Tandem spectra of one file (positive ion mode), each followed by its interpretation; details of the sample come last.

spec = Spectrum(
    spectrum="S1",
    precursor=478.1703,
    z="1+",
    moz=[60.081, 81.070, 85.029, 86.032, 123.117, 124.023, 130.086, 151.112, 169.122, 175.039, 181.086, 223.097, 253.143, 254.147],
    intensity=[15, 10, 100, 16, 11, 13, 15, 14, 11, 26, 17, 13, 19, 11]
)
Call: By mass alone: 169.122 C10H17O2+, 151.112 C10H15O+, 130.086 C6H12NO2+, 123.117 C9H15+, 85.029 C4H5O2+, 81.070 C6H9+, 60.081 C3H10N+. Possible markers: 85.029 (the acylcarnitine marker). No confident formula. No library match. It comes off at 226 s.

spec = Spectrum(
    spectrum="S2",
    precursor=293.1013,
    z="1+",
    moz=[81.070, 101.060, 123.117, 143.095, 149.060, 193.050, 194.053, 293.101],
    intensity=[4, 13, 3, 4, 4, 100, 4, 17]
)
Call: Tentative formulas, best first: C15H17O6+ (score 0.73, explains 73%). The first would be C15H16O6 as [M+H]+. Assuming C15H17O6+: fragment formulas: 193.050 C10H9O4+, 149.060 C9H9O2+, 101.060 C5H9O2+, 81.070 C6H9+. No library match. It comes off at 226 s.

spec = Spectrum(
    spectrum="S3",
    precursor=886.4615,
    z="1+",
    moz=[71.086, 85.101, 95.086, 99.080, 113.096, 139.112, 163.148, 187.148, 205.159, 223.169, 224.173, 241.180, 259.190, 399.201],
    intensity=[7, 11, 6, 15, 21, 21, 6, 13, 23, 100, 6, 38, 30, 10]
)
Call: Best ion formula, uncertain: C40H72NO20+. Another ion of the same compound would help confirm this. It comes off at 228 s.
Peak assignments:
  399.201 = C20H31O8+
  259.190 = C14H27O4+
  241.180 = C14H25O3+
  223.169 = C14H23O2+
  205.159 = C14H21O+
  187.148 = C14H19+
  163.148 = C12H19+
  139.112 = C9H15O+
  113.096 = C7H13O+
  99.080 = C6H11O+
  95.086 = C7H11+
  85.101 = C6H13+
  71.086 = C5H11+

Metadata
Organism: Homo sapiens
Mass spectrometer: Q Exactive
Preparation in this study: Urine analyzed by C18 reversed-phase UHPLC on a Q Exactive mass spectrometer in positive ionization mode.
Sample: clinical group: type 1 diabetes; method: C18 RP-UHPLC positive mode, Q Exactive; material: urine
Data set: SEED Grants - - Urine
Repository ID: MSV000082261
